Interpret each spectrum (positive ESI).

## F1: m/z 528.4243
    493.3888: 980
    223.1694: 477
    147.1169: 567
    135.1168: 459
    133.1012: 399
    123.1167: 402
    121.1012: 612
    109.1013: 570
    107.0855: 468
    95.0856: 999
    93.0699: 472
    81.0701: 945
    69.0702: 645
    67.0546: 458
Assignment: Ion formula probably C30H58NO6+. Estimated probability 0.59. Elutes at 342 s.
Peak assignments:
- 493.3888 C30H53O5+ loss of H2O + NH3
- 223.1694 C14H23O2+
- 147.1169 C11H15+
- 135.1168 C10H15+
- 133.1012 C10H13+
- 123.1167 C9H15+
- 109.1013 C8H13+
- 107.0855 C8H11+
- 95.0856 C7H11+
- 93.0699 C7H9+
- 81.0701 C6H9+
- 69.0702 C5H9+
- 67.0546 C5H7+

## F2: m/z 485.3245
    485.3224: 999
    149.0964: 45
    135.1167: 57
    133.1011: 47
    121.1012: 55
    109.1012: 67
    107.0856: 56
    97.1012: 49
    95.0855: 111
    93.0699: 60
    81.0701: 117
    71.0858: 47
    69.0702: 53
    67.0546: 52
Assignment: Ion formula probably C30H45O5+. A better scan would help confirm this. Estimated probability 0.86. Elutes at 340 s.
Peak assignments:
- 485.3224 C30H45O5+ precursor
- 149.0964 C10H13O+
- 135.1167 C10H15+
- 133.1011 C10H13+
- 109.1012 C8H13+
- 107.0856 C8H11+
- 97.1012 C7H13+
- 95.0855 C7H11+
- 93.0699 C7H9+
- 81.0701 C6H9+
- 71.0858 C5H11+
- 69.0702 C5H9+
- 67.0546 C5H7+

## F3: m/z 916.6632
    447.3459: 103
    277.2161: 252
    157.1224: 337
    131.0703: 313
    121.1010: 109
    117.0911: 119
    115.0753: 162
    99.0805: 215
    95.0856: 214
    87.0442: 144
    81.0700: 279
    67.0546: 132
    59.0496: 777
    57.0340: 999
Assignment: Tentatively CCCCCCCCC=CCCCCCCCC(=O)OCCOCCOCCOCCOCCOCCOCCOCCOCCOCCOCCOCCOCCOCCO or a related isomer (C46H90O16, [M+NH4]+). A better scan would help confirm this. Estimated probability 0.66. Elutes at 346 s.
Peak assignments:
- 447.3459 C28H47O4+
- 277.2161 C18H29O2+
- 157.1224 C9H17O2+
- 131.0703 C6H11O3+
- 117.0911 C6H13O2+
- 115.0753 C6H11O2+
- 99.0805 C6H11O+
- 95.0856 C7H11+
- 87.0442 C4H7O2+
- 81.0700 C6H9+
- 67.0546 C5H7+
- 59.0496 C3H7O+
- 57.0340 C3H5O+
Ranked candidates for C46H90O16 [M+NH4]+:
- CCCCCCCCC=CCCCCCCCC(=O)OCCOCCOCCOCCOCCOCCOCCOCCOCCOCCOCCOCCOCCOCCO (0.66)
- something else (0.34)

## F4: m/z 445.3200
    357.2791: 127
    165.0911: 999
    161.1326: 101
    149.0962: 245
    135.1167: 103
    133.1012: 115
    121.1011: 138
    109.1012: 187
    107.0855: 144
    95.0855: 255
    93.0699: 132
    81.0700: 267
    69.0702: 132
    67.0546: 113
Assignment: Low-mass fragments fit 161.1326 C12H17+, 135.1167 C10H15+, 133.1012 C10H13+, 109.1012 C8H13+, 107.0855 C8H11+, 95.0855 C7H11+, 93.0699 C7H9+, 81.0700 C6H9+, 69.0702 C5H9+, 67.0546 C5H7+. Elutes at 331 s.

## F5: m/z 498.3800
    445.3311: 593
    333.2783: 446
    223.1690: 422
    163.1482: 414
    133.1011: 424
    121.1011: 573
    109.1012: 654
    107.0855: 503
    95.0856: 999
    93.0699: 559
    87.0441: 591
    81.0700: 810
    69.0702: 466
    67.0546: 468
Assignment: C28H52NO6+; most likely C28H48O6 as [M+NH4]+. No structure assigned. Estimated probability 0.82. Elutes at 328 s.
Peak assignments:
- 445.3311 C28H45O4+ loss of 2 H2O + NH3
- 333.2783 C22H37O2+ loss of C6H15NO4
- 223.1690 C14H23O2+
- 163.1482 C12H19+
- 133.1011 C10H13+
- 109.1012 C8H13+
- 107.0855 C8H11+
- 95.0856 C7H11+
- 93.0699 C7H9+
- 87.0441 C4H7O2+
- 81.0700 C6H9+
- 69.0702 C5H9+
- 67.0546 C5H7+

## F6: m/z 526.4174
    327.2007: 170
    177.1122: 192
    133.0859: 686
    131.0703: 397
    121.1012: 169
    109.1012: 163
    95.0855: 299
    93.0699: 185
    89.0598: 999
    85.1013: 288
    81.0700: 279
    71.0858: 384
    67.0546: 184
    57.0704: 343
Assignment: Low-mass fragments fit 109.1012 C8H13+, 95.0855 C7H11+, 93.0699 C7H9+, 89.0598 C4H9O2+, 85.1013 C6H13+, 81.0700 C6H9+, 71.0858 C5H11+, 67.0546 C5H7+, 57.0704 C4H9+. Commonly read as 89.0598 (polyethylene glycol unit), though other structures fit. Elutes at 331 s.

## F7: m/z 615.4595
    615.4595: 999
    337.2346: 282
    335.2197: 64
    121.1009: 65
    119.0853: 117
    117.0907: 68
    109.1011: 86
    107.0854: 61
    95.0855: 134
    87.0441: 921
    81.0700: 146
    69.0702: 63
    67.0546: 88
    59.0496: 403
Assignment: Ion formula probably C36H64NaO6+. Estimated probability 0.51. Elutes at 352 s.
Peak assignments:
- 615.4595 C36H64NaO6+ precursor
- 337.2346 C18H34NaO4+
- 119.0853 C9H11+
- 117.0907 C6H13O2+
- 109.1011 C8H13+
- 107.0854 C8H11+
- 95.0855 C7H11+
- 87.0441 C4H7O2+
- 81.0700 C6H9+
- 69.0702 C5H9+
- 67.0546 C5H7+
- 59.0496 C3H7O+

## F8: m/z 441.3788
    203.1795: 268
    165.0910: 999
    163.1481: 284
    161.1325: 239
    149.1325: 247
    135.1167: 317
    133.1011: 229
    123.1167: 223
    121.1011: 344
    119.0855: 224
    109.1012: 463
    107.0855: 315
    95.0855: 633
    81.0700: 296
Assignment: [M+H]+ of C24H48N4O3; probably CCCCCCCCCCCCCCCCCC(=O)NC(CCCN=C(N)N)C(=O)O or a near isomer. Likely class: Carboxylic acids and derivatives. A better scan would help confirm this. Estimated probability 0.84. Elutes at 329 s.
Peak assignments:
- 203.1795 C15H23+
- 165.0910 C10H13O2+
- 163.1481 C12H19+
- 161.1325 C12H17+
- 149.1325 C11H17+
- 135.1167 C10H15+
- 133.1011 C10H13+
- 123.1167 C9H15+
- 119.0855 C9H11+
- 109.1012 C8H13+
- 107.0855 C8H11+
- 95.0855 C7H11+
- 81.0700 C6H9+
Ranked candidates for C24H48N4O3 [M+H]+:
- CCCCCCCCCCCCCCCCCC(=O)NC(CCCN=C(N)N)C(=O)O (0.29)
- something else (0.71)

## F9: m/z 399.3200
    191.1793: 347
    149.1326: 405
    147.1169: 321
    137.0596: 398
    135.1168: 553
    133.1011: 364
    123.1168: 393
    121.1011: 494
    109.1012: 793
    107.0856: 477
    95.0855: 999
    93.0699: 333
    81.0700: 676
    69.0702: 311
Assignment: Low-mass fragments fit 149.1326 C11H17+, 147.1169 C11H15+, 135.1168 C10H15+, 133.1011 C10H13+, 123.1168 C9H15+, 109.1012 C8H13+, 107.0856 C8H11+, 95.0855 C7H11+, 93.0699 C7H9+, 81.0700 C6H9+, 69.0702 C5H9+. Tentative formulas, best first: C22H43N2O4+ (score 0.43, explains 100%). Elutes at 330 s.

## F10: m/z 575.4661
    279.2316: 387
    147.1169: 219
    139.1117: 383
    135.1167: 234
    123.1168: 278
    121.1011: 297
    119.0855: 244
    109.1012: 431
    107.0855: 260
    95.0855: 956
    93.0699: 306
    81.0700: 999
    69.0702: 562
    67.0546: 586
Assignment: Ion formula probably C36H63O5+. Elutes at 340 s.
Peak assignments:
- 279.2316 C18H31O2+
- 147.1169 C11H15+
- 139.1117 C9H15O+
- 135.1167 C10H15+
- 123.1168 C9H15+
- 119.0855 C9H11+
- 109.1012 C8H13+
- 107.0855 C8H11+
- 95.0855 C7H11+
- 93.0699 C7H9+
- 81.0700 C6H9+
- 69.0702 C5H9+
- 67.0546 C5H7+

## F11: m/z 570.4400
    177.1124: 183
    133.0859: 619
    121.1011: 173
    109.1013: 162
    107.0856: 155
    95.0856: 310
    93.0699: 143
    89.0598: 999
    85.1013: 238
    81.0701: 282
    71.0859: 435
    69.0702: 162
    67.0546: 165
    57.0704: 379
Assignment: Ion formula probably C32H60NO7+. Another ion of the same compound would help confirm this. Estimated probability 0.58. Elutes at 329 s.
Peak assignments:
- 109.1013 C8H13+
- 107.0856 C8H11+
- 95.0856 C7H11+
- 93.0699 C7H9+
- 85.1013 C6H13+
- 81.0701 C6H9+
- 71.0859 C5H11+
- 69.0702 C5H9+
- 67.0546 C5H7+
- 57.0704 C4H9+

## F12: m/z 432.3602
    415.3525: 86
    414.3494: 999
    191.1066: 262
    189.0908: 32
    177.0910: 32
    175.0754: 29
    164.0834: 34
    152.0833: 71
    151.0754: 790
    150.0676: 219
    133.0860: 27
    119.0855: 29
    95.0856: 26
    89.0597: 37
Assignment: Losses from the precursor: H2O to 414.3494. Tentative formulas, best first: C24H51NO3P+ (score 0.83, explains 95%); C26H46N3O2+ (score 0.09, explains 92%). The first would be C24H50NO3P as [M+H]+. Elutes at 350 s.

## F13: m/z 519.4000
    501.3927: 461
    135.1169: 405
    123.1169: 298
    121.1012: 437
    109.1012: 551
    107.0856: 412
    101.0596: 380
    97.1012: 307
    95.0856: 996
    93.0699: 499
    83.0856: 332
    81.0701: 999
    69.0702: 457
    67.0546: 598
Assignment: Ion formula probably C32H55O5+. A better scan would help confirm this. Estimated probability 0.53. Elutes at 349 s.
Peak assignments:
- 501.3927 C32H53O4+ loss of H2O
- 135.1169 C10H15+
- 123.1169 C9H15+
- 109.1012 C8H13+
- 107.0856 C8H11+
- 101.0596 C5H9O2+
- 97.1012 C7H13+
- 95.0856 C7H11+
- 93.0699 C7H9+
- 83.0856 C6H11+
- 81.0701 C6H9+
- 69.0702 C5H9+
- 67.0546 C5H7+

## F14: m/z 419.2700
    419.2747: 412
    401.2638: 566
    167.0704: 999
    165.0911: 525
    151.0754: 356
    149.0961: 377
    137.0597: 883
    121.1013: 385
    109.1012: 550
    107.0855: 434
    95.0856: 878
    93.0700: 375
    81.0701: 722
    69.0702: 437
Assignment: Low-mass fragments fit 109.1012 C8H13+, 107.0855 C8H11+, 95.0856 C7H11+, 93.0700 C7H9+, 81.0701 C6H9+, 69.0702 C5H9+. Elutes at 328 s.

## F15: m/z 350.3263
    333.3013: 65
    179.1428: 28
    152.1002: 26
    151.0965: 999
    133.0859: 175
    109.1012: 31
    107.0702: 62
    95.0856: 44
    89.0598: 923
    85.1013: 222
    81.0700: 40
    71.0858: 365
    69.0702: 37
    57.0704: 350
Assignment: Tentatively 2-[2-(2-tridecoxyethoxy)ethoxy]ethanol, CCCCCCCCCCCCCOCCOCCOCCO or a related isomer (C19H40O4, [M+NH4]+). Estimated probability 0.58. Elutes at 334 s.
Peak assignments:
- 333.3013 C19H41O4+ loss of NH3
- 151.0965 C6H15O4+ loss of C13H29N
- 107.0702 C4H11O3+
- 95.0856 C7H11+
- 85.1013 C6H13+
- 71.0858 C5H11+
- 57.0704 C4H9+
Ranked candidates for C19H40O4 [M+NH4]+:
- 2-[2-(2-tridecoxyethoxy)ethoxy]ethanol, CCCCCCCCCCCCCOCCOCCOCCO (0.58)
- 2-[2-[2-(11-methyldodecoxy)ethoxy]ethoxy]ethanol, CC(C)CCCCCCCCCCOCCOCCOCCO (0.07)
- something else (0.35)

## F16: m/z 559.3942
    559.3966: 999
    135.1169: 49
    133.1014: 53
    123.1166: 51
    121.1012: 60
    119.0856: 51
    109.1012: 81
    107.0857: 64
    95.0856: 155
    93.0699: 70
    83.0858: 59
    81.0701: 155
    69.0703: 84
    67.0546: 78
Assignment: Ion formula probably C32H56NaO6+. A better scan would help confirm this. Estimated probability 0.65. Elutes at 343 s.
Peak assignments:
- 559.3966 C32H56NaO6+ precursor
- 135.1169 C10H15+
- 133.1014 C10H13+
- 123.1166 C9H15+
- 119.0856 C9H11+
- 109.1012 C8H13+
- 107.0857 C8H11+
- 95.0856 C7H11+
- 93.0699 C7H9+
- 83.0858 C6H11+
- 81.0701 C6H9+
- 69.0703 C5H9+
- 67.0546 C5H7+

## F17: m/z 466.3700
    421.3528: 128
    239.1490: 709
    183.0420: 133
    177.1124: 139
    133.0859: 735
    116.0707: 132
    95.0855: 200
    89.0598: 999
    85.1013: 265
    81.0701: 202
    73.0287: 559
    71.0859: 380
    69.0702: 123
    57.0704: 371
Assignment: Ion formula probably C24H52NO7+. A better scan would help confirm this. Estimated probability 0.54. Elutes at 344 s.
Peak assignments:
- 421.3528 C23H49O6+ loss of CH3NO
- 239.1490 C10H23O6+
- 95.0855 C7H11+
- 85.1013 C6H13+
- 81.0701 C6H9+
- 73.0287 C3H5O2+
- 71.0859 C5H11+
- 69.0702 C5H9+
- 57.0704 C4H9+

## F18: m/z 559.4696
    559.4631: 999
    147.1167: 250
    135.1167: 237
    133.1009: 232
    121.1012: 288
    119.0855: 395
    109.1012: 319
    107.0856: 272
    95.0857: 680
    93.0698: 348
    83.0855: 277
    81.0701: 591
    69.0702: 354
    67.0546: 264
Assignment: Tentative formulas, best first: C36H63O4+ (score 0.65, explains 100%); C31H63N2O6+ (score 0.11, explains 100%). Under C36H63O4+: fragment formulas: 147.1167 C11H15+, 135.1167 C10H15+, 133.1009 C10H13+, 119.0855 C9H11+, 109.1012 C8H13+, 107.0856 C8H11+, 95.0857 C7H11+, 93.0698 C7H9+, 83.0855 C6H11+, 81.0701 C6H9+, 69.0702 C5H9+, 67.0546 C5H7+. Elutes at 373 s.

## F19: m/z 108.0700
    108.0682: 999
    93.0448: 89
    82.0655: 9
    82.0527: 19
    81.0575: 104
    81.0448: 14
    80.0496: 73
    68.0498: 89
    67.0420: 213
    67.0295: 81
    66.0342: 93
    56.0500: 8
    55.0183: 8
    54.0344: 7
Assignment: Low-mass fragments fit 81.0448 C4H5N2+, 80.0496 C5H6N+, 68.0498 C4H6N+, 67.0295 C3H3N2+, 66.0342 C4H4N+. Elutes at 361 s.

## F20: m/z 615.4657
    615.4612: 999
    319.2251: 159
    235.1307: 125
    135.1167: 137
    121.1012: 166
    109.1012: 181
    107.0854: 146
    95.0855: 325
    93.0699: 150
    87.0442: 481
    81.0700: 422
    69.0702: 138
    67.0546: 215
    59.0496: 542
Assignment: Low-mass fragments fit 135.1167 C10H15+, 109.1012 C8H13+, 107.0854 C8H11+, 95.0855 C7H11+, 93.0699 C7H9+, 87.0442 C4H7O2+, 81.0700 C6H9+, 69.0702 C5H9+, 67.0546 C5H7+, 59.0496 C3H7O+. Tentative formulas, best first: C38H63O6+ (score 0.15, explains 96%). Elutes at 340 s.

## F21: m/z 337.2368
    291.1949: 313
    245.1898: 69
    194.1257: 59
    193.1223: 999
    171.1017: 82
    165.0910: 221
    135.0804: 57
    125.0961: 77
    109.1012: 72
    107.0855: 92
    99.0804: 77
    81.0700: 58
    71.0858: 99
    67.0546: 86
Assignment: A weak lead: FA 18:4;O2 ethyl ester, C20H32O4, [M+H]+. Estimated probability 0.57. Elutes at 333 s.
Peak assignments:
- 291.1949 C18H27O3+ loss of C2H6O
- 245.1898 C17H25O+ loss of C3H8O3
- 193.1223 C12H17O2+ loss of C8H16O2
- 171.1017 C9H15O3+ loss of C11H18O
- 165.0910 C10H13O2+ loss of C10H20O2
- 135.0804 C9H11O+
- 125.0961 C8H13O+
- 109.1012 C8H13+
- 107.0855 C8H11+
- 99.0804 C6H11O+
- 81.0700 C6H9+
- 71.0858 C5H11+
- 67.0546 C5H7+

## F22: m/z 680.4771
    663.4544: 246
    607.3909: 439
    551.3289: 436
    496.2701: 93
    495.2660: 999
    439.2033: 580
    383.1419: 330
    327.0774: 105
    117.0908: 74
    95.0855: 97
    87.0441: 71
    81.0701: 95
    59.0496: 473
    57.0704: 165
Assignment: Likely Tris(2,4-di-tert-butylphenyl)phosphate, CC(C)(C)c1ccc(OP(=O)(Oc2ccc(C(C)(C)C)cc2C(C)(C)C)Oc2ccc(C(C)(C)C)cc2C(C)(C)C)c(C(C)(C)C)c1 (C42H63O4P, [M+NH4]+). Estimated probability 0.83. Elutes at 354 s.
Peak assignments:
- 663.4544 C42H64O4P+ loss of NH3
- 607.3909 C38H56O4P+ loss of C4H11N
- 551.3289 C34H48O4P+ loss of C8H19N
- 495.2660 C30H40O4P+ loss of C12H27N
- 439.2033 C26H32O4P+
- 383.1419 C22H24O4P+
- 327.0774 C18H16O4P+
- 95.0855 C7H11+
- 81.0701 C6H9+
- 59.0496 C3H7O+
- 57.0704 C4H9+ (*C(C)(C)C)
Ranked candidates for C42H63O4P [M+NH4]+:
- Tris(2,4-di-tert-butylphenyl)phosphate, CC(C)(C)c1ccc(OP(=O)(Oc2ccc(C(C)(C)C)cc2C(C)(C)C)Oc2ccc(C(C)(C)C)cc2C(C)(C)C)c(C(C)(C)C)c1 (0.83)
- something else (0.17)

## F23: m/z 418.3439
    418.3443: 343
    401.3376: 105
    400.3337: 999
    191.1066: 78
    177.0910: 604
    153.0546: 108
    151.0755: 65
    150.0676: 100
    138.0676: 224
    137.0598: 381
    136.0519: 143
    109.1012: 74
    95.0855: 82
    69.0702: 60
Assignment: Losses from the precursor: H2O to 400.3337. Tentative formulas, best first: C25H44N3O2+ (score 0.75, explains 100%). The first would be C25H43N3O2 as [M+H]+. Under C25H44N3O2+: fragment formulas: 400.3337 C25H42N3O+, 191.1066 C12H15O2+, 177.0910 C11H13O2+, 151.0755 C9H11O2+, 137.0598 C8H9O2+, 109.1012 C8H13+, 95.0855 C7H11+, 69.0702 C5H9+. Elutes at 347 s.

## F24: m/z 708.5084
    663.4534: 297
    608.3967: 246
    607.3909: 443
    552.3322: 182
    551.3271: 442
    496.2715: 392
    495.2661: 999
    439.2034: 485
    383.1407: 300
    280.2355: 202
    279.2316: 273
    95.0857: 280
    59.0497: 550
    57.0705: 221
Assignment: Losses from the precursor: C2H7N to 663.4534. Low-mass fragments fit 95.0857 C7H11+, 59.0497 C3H7O+, 57.0705 C4H9+. Elutes at 355 s.

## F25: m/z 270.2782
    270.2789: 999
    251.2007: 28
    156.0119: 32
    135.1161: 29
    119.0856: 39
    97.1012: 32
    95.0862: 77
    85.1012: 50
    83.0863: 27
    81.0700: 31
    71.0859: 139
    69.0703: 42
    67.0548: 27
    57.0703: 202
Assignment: C17H36NO+; most likely C17H35NO as [M+H]+. No structure assigned. Estimated probability 0.80. Elutes at 351 s.
Peak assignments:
- 270.2789 C17H36NO+ precursor
- 135.1161 C10H15+ loss of C7H21NO
- 97.1012 C7H13+ loss of C10H23NO
- 95.0862 C7H11+ loss of C10H25NO
- 85.1012 C6H13+ loss of C11H23NO
- 83.0863 C6H11+ loss of C11H25NO
- 81.0700 C6H9+ loss of C11H27NO
- 71.0859 C5H11+ loss of C12H25NO
- 69.0703 C5H9+
- 67.0548 C5H7+
- 57.0703 C4H9+

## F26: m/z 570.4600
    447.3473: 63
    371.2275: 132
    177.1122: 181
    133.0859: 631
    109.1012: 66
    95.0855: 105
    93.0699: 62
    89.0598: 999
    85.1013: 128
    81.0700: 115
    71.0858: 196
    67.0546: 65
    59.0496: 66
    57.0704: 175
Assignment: Tentatively CCCCCCCCCCCCCOCCOCCOCCOCCOCCOCCOCCOCCO or a related isomer (C29H60O9, [M+NH4]+). Likely class: Organooxygen compounds. Estimated probability 0.52. Elutes at 332 s.
Peak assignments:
- 371.2275 C16H35O9+ loss of C13H29N
- 177.1122 C8H17O4+
- 133.0859 C6H13O3+
- 109.1012 C8H13+
- 95.0855 C7H11+
- 93.0699 C7H9+
- 89.0598 C4H9O2+
- 85.1013 C6H13+
- 81.0700 C6H9+
- 71.0858 C5H11+
- 67.0546 C5H7+
- 59.0496 C3H7O+
- 57.0704 C4H9+
Ranked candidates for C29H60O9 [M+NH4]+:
- CCCCCCCCCCCCCOCCOCCOCCOCCOCCOCCOCCOCCO (0.38)
- CC(C)CCCCCCCCCCOCCOCCOCCOCCOCCOCCOCCOCCO (0.05)
- CCCCCCCCCCCC(C)OCCOCCOCCOCCOCCOCCOCCOCCO (0.04)
- something else (0.53)

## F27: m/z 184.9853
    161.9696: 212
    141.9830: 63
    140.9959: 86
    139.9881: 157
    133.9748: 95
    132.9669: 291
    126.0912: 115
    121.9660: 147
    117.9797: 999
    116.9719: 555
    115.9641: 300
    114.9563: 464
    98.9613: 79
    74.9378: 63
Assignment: Reads as inorganic or metal-containing ion. Estimated probability 0.80. Elutes at 374 s.

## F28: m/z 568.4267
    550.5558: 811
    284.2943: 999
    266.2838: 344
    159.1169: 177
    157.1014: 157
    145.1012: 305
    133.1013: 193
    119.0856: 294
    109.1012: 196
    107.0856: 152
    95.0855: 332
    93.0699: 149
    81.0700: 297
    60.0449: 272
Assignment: Low-mass fragments fit 159.1169 C12H15+, 157.1014 C12H13+, 145.1012 C11H13+, 133.1013 C10H13+, 119.0856 C9H11+, 109.1012 C8H13+, 107.0856 C8H11+, 95.0855 C7H11+, 93.0699 C7H9+, 81.0700 C6H9+, 60.0449 C2H6NO+. Elutes at 360 s.

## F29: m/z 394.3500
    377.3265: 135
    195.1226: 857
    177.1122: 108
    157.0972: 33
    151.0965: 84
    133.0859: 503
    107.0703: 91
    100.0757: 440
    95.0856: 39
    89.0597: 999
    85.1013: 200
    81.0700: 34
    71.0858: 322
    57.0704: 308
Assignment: Ion formula C21H48NO5+; adduct and structure open. Likely class: Organooxygen compounds. A better scan would help confirm this. Estimated probability 0.94. Elutes at 334 s.
Peak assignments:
- 377.3265 C21H45O5+ loss of NH3
- 195.1226 C8H19O5+ loss of C13H29N
- 151.0965 C6H15O4+
- 107.0703 C4H11O3+
- 85.1013 C6H13+
- 71.0858 C5H11+
- 57.0704 C4H9+

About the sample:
Sample origin: Homo sapiens
Acquired on: Q Exactive
Study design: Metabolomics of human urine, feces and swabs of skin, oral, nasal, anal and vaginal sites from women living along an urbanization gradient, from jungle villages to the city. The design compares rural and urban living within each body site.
Method: C18 positive ESI, Q Exactive
Extract: ethanol-water (9:1)
Clinical group: healthy
Material: feces
Dataset: Amerindians UrbanizationGradient
Tags: feces, urine, skin, urban
